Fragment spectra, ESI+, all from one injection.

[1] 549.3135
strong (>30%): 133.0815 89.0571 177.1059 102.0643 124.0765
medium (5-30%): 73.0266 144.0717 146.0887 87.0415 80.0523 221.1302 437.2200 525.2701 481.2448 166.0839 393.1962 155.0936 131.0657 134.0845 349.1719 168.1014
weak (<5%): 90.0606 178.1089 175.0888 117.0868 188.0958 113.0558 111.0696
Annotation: Best ion formula, uncertain: C23H49O14+. This scan alone may not settle the call. Some main peaks are unassigned, so the spectrum may be mixed. RT 308 s.

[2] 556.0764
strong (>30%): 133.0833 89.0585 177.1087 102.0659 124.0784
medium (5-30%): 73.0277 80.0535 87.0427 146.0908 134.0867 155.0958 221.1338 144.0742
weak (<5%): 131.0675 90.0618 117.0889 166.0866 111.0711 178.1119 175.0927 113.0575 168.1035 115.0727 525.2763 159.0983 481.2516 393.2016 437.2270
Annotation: Low-mass fragments fit 89.0585 C4H9O2+, 87.0427 C4H7O2+, 73.0277 C3H5O2+. RT 308 s.

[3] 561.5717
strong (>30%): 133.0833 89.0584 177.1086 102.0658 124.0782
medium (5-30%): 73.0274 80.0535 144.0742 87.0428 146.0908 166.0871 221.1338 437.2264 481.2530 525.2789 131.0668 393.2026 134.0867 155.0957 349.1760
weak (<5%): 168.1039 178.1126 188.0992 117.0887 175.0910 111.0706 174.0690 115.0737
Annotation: Low-mass fragments fit 89.0584 C4H9O2+, 87.0428 C4H7O2+, 73.0274 C3H5O2+. RT 309 s.

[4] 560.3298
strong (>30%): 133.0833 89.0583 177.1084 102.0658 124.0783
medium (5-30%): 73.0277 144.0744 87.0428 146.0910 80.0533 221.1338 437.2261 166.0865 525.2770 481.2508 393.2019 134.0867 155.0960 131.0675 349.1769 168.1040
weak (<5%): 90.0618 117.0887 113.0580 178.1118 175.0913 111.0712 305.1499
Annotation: Low-mass fragments fit 146.0910 C5H12N3O2+, 89.0583 C4H9O2+, 87.0428 C4H7O2+, 73.0277 C3H5O2+. RT 309 s.

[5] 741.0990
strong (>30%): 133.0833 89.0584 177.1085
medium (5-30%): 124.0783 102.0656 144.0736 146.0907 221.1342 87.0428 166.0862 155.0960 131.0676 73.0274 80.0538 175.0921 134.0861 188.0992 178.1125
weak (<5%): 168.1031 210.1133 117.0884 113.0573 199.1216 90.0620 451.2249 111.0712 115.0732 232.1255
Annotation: Low-mass fragments fit 89.0584 C4H9O2+, 87.0428 C4H7O2+, 73.0274 C3H5O2+. RT 309 s.

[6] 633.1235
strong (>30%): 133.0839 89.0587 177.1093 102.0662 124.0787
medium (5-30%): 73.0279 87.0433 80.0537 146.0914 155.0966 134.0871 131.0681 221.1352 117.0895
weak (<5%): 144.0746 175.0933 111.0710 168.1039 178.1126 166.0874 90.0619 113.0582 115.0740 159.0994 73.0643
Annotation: Low-mass fragments fit 89.0587 C4H9O2+, 87.0433 C4H7O2+, 73.0279 C3H5O2+. RT 315 s.

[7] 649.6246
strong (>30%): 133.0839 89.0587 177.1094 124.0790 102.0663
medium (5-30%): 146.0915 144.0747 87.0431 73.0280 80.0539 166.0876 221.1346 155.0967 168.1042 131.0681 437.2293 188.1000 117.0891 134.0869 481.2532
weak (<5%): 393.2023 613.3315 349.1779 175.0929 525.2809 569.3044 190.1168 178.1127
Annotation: Low-mass fragments fit 89.0587 C4H9O2+, 87.0431 C4H7O2+, 73.0280 C3H5O2+. RT 315 s.

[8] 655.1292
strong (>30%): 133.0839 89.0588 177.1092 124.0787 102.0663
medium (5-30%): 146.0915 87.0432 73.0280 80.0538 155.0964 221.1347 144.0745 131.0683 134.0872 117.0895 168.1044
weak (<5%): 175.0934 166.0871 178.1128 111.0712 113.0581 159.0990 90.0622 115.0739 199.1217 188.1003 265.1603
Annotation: Low-mass fragments fit 89.0588 C4H9O2+, 87.0432 C4H7O2+, 73.0280 C3H5O2+. RT 315 s.

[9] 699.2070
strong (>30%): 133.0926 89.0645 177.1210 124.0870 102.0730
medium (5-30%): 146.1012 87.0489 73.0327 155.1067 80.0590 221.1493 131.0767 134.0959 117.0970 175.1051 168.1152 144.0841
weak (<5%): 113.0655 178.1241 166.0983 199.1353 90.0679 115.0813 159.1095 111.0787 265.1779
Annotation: Not annotated. RT 318 s.

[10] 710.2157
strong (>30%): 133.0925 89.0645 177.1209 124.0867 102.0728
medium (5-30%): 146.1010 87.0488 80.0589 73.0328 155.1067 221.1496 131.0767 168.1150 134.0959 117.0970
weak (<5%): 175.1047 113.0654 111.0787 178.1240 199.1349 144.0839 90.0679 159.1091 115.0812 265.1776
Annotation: No confident match or formula. RT 320 s.

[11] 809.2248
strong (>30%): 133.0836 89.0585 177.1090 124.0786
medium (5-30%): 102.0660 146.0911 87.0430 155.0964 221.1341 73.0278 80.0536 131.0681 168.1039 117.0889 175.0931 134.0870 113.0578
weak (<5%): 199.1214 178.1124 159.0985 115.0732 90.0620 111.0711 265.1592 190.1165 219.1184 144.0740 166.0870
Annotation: Low-mass fragments fit 146.0911 C5H12N3O2+, 89.0585 C4H9O2+, 87.0430 C4H7O2+, 73.0278 C3H5O2+. RT 324 s.

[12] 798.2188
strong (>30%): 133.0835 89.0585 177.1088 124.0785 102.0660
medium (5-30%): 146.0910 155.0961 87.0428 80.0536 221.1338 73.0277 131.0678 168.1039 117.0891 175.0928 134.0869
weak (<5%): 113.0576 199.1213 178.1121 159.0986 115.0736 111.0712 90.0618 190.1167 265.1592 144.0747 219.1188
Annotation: Low-mass fragments fit 146.0910 C5H12N3O2+, 89.0585 C4H9O2+, 87.0428 C4H7O2+, 73.0277 C3H5O2+. RT 325 s.

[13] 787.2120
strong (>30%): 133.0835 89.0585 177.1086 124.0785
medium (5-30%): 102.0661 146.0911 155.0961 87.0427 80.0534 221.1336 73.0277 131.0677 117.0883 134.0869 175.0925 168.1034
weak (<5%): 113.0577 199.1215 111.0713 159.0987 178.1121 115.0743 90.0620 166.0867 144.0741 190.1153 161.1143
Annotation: Low-mass fragments fit 146.0911 C5H12N3O2+, 89.0585 C4H9O2+, 87.0427 C4H7O2+, 73.0277 C3H5O2+. RT 325 s.

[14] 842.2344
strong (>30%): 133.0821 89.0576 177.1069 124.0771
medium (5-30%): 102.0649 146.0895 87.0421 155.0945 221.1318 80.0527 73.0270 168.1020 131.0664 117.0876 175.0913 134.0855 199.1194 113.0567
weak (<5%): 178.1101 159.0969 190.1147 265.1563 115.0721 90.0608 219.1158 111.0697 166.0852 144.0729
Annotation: Low-mass fragments fit 102.0649 C3H8N3O+, 73.0270 C3H5O2+. RT 326 s.

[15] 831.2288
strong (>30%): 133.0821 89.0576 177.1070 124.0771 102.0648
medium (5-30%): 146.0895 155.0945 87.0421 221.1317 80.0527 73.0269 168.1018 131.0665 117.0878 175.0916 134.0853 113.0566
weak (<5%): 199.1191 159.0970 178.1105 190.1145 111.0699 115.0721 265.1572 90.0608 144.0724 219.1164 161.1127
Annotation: Low-mass fragments fit 102.0648 C3H8N3O+, 73.0269 C3H5O2+. RT 326 s.

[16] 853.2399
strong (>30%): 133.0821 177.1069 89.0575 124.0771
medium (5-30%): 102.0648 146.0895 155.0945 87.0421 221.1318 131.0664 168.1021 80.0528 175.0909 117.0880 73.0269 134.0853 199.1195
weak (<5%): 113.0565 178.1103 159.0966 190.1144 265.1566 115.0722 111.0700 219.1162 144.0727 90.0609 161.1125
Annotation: Low-mass fragments fit 102.0648 C3H8N3O+, 73.0269 C3H5O2+. RT 326 s.

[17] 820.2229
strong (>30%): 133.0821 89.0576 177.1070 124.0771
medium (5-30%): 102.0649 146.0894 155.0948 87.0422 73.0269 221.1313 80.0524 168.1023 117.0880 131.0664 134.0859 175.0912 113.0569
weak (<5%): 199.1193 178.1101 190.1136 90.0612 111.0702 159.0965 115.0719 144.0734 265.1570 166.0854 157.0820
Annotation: Low-mass fragments fit 102.0649 C3H8N3O+, 73.0269 C3H5O2+. RT 327 s.

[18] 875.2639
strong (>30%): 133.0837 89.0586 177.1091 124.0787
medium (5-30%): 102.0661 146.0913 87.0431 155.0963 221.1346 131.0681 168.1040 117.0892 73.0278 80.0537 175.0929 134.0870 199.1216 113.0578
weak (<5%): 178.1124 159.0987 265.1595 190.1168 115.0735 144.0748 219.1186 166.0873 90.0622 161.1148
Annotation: Low-mass fragments fit 146.0913 C5H12N3O2+, 89.0586 C4H9O2+, 87.0431 C4H7O2+, 73.0278 C3H5O2+. RT 327 s.

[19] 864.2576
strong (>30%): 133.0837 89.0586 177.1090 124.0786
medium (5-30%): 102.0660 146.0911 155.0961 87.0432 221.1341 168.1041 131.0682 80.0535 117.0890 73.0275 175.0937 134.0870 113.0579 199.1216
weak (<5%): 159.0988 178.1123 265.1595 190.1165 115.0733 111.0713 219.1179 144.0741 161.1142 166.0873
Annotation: Low-mass fragments fit 146.0911 C5H12N3O2+, 89.0586 C4H9O2+, 87.0432 C4H7O2+, 73.0275 C3H5O2+. RT 327 s.

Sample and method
Organism: Homo sapiens
Instrument: maXis
Extract: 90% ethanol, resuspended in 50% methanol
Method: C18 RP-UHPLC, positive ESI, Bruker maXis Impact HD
Material: feces (swab extract)
Dataset: feeding study
Accession: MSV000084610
